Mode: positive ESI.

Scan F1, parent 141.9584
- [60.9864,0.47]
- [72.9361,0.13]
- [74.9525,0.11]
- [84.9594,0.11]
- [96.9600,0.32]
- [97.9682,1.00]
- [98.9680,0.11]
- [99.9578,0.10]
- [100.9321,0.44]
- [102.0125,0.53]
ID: Reads as inorganic or metal-containing ion. tR 5.8 min.

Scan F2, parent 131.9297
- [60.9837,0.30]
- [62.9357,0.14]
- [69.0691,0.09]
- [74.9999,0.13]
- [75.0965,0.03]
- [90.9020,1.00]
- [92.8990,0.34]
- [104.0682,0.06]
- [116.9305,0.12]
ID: Reads as inorganic or metal-containing ion. tR 5.8 min.

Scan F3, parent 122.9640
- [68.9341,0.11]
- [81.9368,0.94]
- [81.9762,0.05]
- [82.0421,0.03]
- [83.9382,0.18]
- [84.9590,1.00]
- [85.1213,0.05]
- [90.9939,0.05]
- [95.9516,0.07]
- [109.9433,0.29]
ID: Reads as inorganic or metal-containing ion. tR 5.8 min.

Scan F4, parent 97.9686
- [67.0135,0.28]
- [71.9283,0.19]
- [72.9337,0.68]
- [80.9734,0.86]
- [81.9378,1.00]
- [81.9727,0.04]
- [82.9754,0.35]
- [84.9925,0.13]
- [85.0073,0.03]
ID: Reads as inorganic or metal-containing ion. A better scan would help confirm this. tR 5.9 min.

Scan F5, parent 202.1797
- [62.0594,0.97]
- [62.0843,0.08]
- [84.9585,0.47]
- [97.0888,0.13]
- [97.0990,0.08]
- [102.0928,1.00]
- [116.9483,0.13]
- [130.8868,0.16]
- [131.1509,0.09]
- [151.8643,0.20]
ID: The ion is C11H24NO2+. A better scan would help confirm this. tR 5.9 min.

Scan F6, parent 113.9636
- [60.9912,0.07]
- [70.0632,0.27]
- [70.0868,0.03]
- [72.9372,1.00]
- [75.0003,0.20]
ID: Reads as inorganic or metal-containing ion. tR 6.0 min.

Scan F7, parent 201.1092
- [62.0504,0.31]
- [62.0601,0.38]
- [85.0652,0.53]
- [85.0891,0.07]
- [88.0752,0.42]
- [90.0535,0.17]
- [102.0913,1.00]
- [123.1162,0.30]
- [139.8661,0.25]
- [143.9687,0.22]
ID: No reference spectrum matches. No confident formula. tR 6.0 min.

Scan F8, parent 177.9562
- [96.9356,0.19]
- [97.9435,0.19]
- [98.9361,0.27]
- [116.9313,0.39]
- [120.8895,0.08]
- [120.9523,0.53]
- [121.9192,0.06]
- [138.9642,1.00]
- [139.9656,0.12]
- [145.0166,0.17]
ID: Reads as inorganic or metal-containing ion. tR 6.0 min.

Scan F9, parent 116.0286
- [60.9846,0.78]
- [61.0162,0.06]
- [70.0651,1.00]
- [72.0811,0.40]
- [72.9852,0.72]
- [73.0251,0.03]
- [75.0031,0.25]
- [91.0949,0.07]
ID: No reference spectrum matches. No confident formula. tR 6.0 min.

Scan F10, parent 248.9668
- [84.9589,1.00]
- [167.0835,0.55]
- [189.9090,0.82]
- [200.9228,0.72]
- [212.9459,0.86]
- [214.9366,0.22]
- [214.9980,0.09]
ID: Reads as inorganic or metal-containing ion. tR 6.1 min.

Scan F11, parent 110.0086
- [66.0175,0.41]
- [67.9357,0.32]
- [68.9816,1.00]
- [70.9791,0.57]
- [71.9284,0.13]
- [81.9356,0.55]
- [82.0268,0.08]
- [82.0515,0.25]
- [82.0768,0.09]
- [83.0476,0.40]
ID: Reads as inorganic or metal-containing ion. A better scan would help confirm this. tR 6.1 min.

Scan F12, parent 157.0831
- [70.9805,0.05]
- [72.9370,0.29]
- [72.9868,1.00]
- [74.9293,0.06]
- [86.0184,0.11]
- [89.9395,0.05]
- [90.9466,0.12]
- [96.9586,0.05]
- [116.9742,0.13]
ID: Reads as inorganic or metal-containing ion. tR 6.2 min.

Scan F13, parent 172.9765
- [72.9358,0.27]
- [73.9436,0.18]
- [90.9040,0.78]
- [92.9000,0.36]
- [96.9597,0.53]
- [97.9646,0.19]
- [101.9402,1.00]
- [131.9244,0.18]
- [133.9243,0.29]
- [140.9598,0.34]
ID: Reads as inorganic or metal-containing ion. tR 6.2 min.

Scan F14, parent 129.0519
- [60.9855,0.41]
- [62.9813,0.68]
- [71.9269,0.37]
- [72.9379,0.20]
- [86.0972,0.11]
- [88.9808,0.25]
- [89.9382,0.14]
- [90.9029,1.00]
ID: Reads as inorganic or metal-containing ion. tR 6.2 min.

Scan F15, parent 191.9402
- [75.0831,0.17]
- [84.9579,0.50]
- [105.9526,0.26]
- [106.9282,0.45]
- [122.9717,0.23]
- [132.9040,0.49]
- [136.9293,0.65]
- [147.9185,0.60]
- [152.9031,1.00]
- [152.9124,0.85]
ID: Reads as inorganic or metal-containing ion. tR 6.2 min.

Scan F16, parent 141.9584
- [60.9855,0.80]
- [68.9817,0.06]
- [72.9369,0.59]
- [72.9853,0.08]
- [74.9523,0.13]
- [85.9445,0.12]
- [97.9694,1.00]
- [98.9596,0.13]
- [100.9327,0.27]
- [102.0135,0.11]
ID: Reads as inorganic or metal-containing ion. tR 6.3 min.

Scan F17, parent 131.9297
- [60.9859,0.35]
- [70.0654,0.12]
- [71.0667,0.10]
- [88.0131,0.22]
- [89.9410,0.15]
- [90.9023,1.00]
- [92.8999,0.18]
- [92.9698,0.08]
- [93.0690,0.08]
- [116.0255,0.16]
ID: Reads as inorganic or metal-containing ion. tR 6.3 min.

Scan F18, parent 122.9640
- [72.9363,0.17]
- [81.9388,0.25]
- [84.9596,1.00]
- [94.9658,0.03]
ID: Reads as inorganic or metal-containing ion. tR 6.3 min.

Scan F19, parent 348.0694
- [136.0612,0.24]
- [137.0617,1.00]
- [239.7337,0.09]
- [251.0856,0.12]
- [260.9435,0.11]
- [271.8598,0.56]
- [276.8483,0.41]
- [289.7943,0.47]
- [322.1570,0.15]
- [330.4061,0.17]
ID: Tentative composition C10H15N5O7P+. A better scan would help confirm this. Much of the strong signal is not assigned to this ion. tR 6.4 min.

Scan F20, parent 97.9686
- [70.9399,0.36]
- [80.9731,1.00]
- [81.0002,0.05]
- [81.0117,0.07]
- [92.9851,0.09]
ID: Reads as inorganic or metal-containing ion. tR 6.4 min.

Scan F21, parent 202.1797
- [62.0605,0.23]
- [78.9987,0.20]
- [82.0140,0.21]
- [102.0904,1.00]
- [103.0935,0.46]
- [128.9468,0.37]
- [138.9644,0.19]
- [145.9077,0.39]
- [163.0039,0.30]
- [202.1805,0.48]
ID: Likely formula C11H23NO2 ([M+H]+, ion C11H24NO2+). Much of the strong signal is not assigned to this ion. tR 6.4 min.

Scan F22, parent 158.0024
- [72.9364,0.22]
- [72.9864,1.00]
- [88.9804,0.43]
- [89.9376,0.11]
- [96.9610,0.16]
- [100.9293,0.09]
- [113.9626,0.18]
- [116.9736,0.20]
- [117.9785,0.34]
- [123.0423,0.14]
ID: Reads as inorganic or metal-containing ion. tR 6.5 min.

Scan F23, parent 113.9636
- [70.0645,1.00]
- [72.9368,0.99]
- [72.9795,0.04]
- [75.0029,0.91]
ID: Reads as inorganic or metal-containing ion. A better scan would help confirm this. tR 6.5 min.

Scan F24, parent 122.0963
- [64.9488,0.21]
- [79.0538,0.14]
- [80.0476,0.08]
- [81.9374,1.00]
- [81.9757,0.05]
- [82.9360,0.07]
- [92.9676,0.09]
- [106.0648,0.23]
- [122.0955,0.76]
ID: The ion is C8H12N+. Much of the strong signal is not assigned to this ion. tR 6.5 min.

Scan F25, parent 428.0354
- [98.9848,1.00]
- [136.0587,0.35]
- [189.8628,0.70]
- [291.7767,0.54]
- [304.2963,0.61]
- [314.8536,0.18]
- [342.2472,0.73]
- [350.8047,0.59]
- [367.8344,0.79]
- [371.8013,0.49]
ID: [M+H]+ of C10H15N5O10P2; a weak lead is Adenosine 3',5'-diphosphate, Nc1ncnc2c1ncn2C1OC(COP(=O)(O)O)C(OP(=O)(O)O)C1O or something close to it. Much of the strong signal is not assigned to this ion. tR 6.6 min.

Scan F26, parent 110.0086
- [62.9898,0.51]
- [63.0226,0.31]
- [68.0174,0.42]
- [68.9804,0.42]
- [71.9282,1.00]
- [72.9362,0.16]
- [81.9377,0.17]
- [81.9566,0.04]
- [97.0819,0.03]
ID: Reads as inorganic or metal-containing ion. A better scan would help confirm this. tR 6.6 min.

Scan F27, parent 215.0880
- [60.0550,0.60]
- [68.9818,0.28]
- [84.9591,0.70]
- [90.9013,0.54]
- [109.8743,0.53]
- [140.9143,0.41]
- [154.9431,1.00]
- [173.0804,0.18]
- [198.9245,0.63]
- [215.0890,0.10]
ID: Tentative composition C14H15S+. A better scan would help confirm this. Much of the strong signal is not assigned to this ion. tR 6.6 min.

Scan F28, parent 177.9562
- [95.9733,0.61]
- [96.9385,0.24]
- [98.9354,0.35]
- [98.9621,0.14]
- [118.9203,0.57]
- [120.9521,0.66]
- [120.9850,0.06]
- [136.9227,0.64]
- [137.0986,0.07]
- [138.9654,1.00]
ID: Reads as inorganic or metal-containing ion. tR 6.7 min.

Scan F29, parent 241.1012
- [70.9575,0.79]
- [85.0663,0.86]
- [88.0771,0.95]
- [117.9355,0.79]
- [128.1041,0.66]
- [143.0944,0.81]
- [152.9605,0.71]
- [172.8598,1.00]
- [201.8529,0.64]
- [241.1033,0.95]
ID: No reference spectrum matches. No confident formula. tR 6.7 min.

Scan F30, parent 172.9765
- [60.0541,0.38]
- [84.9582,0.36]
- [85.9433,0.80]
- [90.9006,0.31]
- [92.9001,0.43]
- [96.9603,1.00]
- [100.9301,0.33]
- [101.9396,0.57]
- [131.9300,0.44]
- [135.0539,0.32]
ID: Reads as inorganic or metal-containing ion. tR 6.7 min.

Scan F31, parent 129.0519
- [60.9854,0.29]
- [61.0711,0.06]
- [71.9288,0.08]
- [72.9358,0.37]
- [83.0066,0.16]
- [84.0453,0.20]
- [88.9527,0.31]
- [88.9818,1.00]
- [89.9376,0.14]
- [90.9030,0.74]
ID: Reads as inorganic or metal-containing ion. tR 6.7 min.

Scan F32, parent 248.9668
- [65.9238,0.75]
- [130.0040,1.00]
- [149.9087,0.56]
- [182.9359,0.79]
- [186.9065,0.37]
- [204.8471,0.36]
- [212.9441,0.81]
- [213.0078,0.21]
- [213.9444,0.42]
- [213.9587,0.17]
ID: Reads as inorganic or metal-containing ion. tR 6.7 min.

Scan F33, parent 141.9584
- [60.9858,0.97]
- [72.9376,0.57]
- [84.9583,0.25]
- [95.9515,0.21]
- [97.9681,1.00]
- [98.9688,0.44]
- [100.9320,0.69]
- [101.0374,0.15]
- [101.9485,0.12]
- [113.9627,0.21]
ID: Reads as inorganic or metal-containing ion. tR 6.8 min.

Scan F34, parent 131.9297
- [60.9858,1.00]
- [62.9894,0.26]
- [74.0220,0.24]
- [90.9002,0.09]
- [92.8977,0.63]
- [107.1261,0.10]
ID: Reads as inorganic or metal-containing ion. A better scan would help confirm this. tR 6.8 min.

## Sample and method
Species: Homo sapiens
Mass spectrometer: 6540 Q-TOF LC/MS
Sample: treatment: IL-12/IL-18 cytokines; time: 16 h; material: MAIT cells (CD161+ TCR Va7.2+), intracellular extract
Data set: Metabolomics Workbench ST001653 - GNPS Mucosal-Associated-Invariant-T (MAIT) cells stimulated with IL-12/IL-12, anti-CD3/CD28 or both for 16 hours
Tags: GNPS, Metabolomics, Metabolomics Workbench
